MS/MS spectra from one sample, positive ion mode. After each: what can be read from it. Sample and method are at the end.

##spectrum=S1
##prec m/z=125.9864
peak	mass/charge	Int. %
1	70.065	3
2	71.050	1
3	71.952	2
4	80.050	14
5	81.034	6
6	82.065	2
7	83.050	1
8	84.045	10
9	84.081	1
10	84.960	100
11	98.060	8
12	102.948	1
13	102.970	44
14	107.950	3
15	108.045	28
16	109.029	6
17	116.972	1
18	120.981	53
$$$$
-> Likely calcium adduct ion: CaC3H4NO2+. Observed at 414 s.

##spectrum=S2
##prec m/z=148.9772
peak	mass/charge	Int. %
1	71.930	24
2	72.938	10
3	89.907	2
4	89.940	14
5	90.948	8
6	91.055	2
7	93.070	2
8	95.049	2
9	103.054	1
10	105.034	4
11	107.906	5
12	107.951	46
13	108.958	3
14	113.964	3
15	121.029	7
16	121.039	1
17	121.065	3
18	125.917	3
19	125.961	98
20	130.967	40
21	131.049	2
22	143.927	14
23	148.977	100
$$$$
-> Reads as inorganic or metal-containing ion. Observed at 414 s.

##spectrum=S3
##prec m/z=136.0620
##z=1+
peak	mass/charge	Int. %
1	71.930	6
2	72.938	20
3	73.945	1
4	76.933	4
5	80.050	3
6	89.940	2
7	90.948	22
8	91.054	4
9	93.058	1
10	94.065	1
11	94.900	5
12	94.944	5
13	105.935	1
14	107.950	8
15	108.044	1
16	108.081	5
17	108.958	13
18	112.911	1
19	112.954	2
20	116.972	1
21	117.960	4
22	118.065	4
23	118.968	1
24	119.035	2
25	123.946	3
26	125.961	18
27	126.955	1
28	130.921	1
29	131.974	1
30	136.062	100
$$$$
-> Ion formula probably C5H6N5+. Observed at 416 s.

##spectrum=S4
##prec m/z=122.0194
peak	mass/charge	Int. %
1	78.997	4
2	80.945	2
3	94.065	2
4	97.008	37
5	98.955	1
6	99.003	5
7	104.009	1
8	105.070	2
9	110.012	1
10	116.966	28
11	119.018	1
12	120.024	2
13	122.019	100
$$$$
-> Unknown. Observed at 420 s.

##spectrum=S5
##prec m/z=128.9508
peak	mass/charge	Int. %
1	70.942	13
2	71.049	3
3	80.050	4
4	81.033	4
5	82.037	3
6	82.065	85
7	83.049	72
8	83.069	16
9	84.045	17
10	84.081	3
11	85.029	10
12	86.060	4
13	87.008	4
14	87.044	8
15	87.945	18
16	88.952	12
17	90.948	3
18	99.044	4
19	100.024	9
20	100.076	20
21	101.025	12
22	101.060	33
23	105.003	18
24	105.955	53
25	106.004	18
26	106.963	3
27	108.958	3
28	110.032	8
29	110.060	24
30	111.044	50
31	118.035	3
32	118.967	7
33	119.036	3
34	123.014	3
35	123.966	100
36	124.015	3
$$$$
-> No annotation. Observed at 422 s.

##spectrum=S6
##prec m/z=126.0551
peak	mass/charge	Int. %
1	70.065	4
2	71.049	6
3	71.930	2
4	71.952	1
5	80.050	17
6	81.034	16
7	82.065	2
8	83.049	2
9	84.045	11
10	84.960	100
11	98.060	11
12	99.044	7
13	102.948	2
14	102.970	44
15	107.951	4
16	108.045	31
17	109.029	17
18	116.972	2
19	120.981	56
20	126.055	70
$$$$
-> Ion C6H8NO2+, likely [M+H]+ of C6H7NO2; structure open. Some main peaks are unassigned, so the spectrum may be mixed. Observed at 422 s.

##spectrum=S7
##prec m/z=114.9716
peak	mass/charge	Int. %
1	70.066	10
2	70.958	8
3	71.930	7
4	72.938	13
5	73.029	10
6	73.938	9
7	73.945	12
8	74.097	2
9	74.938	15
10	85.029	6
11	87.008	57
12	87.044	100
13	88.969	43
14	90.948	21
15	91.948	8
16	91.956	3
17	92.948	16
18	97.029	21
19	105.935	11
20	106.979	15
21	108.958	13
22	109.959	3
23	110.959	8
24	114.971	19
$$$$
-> Reads as inorganic or metal-containing ion. Observed at 423 s.

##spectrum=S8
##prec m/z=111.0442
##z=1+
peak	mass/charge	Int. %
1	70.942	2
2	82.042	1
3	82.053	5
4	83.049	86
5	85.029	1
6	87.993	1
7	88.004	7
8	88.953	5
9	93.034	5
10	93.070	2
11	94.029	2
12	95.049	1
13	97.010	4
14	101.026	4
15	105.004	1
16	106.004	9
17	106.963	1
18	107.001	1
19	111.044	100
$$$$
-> Ion C6H7O2+, likely [M+H]+ of C6H6O2; structure open. Observed at 427 s.
Structure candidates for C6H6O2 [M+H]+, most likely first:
- Hydroquinone, Oc1ccc(O)cc1 9%
- Resorcinol, Oc1cccc(O)c1 6%
- Catechol, Oc1ccccc1O 6%
- 5-Methylfurfural, Cc1ccc(C=O)o1 4%
- other 75%
Peaks:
- 83.049 = C5H7O+ (loss of CO)
- 93.034 = C6H5O+ (loss of H2O)
- 111.044 = C6H7O2+ (precursor)

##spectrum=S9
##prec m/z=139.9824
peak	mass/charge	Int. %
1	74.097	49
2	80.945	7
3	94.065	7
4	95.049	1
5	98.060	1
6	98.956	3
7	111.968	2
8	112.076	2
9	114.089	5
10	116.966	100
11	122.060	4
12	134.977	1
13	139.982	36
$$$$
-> Reads as inorganic or metal-containing ion. This scan alone may not settle the call. Observed at 427 s.

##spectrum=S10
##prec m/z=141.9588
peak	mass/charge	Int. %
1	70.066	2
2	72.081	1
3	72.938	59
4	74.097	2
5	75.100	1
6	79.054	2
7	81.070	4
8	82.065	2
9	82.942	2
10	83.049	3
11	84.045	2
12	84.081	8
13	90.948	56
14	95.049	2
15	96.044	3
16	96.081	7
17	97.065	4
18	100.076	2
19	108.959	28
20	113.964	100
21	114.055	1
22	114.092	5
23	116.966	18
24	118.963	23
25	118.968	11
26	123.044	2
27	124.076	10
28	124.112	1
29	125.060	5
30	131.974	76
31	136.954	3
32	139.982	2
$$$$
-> Reads as inorganic or metal-containing ion. Observed at 428 s.

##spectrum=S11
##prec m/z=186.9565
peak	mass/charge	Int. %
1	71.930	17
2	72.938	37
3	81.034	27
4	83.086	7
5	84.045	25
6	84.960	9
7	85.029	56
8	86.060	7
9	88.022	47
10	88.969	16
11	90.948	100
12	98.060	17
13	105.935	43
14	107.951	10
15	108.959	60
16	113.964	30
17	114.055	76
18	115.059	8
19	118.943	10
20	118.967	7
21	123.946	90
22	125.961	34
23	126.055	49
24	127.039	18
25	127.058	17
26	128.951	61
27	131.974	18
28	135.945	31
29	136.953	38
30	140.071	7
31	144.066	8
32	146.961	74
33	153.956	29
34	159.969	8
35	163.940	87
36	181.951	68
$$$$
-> Reads as inorganic or metal-containing ion. Observed at 428 s.

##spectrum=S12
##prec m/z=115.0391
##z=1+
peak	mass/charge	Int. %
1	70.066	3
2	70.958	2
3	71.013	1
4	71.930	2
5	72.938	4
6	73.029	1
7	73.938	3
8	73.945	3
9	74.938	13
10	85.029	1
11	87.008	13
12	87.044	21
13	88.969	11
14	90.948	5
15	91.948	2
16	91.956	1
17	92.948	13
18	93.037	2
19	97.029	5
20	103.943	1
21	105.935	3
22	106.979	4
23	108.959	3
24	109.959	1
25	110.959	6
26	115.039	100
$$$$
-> Precursor loses H2O to 97.029, CO to 87.044, C2H4 to 87.008. Fragments with one fitting formula: 97.029 C5H5O2+, 87.044 C4H7O2+, 87.008 C3H3O3+, 85.029 C4H5O2+, 73.029 C3H5O2+. Observed at 430 s.

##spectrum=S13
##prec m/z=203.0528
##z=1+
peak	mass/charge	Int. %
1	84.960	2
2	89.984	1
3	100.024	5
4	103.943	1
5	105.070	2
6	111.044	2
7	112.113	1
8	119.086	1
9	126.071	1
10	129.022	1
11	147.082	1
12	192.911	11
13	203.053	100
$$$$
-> Ion formula probably C6H12NaO6+. Another ion of the same compound would help confirm this. Observed at 431 s.

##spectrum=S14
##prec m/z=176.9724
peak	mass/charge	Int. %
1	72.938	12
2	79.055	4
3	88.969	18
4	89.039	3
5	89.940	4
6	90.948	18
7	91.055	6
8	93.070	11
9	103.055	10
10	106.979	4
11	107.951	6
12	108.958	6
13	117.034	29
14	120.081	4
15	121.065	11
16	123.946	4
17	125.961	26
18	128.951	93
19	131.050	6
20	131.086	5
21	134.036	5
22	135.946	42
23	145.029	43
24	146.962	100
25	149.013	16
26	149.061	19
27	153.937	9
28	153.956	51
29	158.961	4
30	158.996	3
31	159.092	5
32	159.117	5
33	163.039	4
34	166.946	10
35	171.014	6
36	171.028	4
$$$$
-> Likely iron adduct ion: FeC4H6N2ONa+. Observed at 440 s.

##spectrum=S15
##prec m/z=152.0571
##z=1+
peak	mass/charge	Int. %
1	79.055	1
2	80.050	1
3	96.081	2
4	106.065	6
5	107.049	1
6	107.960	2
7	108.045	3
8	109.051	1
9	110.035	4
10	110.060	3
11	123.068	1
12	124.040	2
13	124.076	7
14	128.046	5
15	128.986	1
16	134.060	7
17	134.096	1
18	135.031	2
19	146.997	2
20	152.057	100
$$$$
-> Ion formula C5H6N5O+; adduct and structure open. Observed at 441 s.

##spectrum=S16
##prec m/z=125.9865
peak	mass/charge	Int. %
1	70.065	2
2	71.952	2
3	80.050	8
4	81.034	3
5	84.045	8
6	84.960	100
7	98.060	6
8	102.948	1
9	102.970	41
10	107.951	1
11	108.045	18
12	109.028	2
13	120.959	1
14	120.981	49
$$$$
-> Likely calcium adduct ion: CaC3H4NO2+. Observed at 442 s.

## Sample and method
Source: Solanum lycopersicum
Mass spectrometer: Q Exactive
Method: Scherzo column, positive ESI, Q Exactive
Extract: moist swab (50% ethanol)
Material: Surface
Dataset: Tomato Endophyte Positive Mode
Tags: Tomato, Endophyte
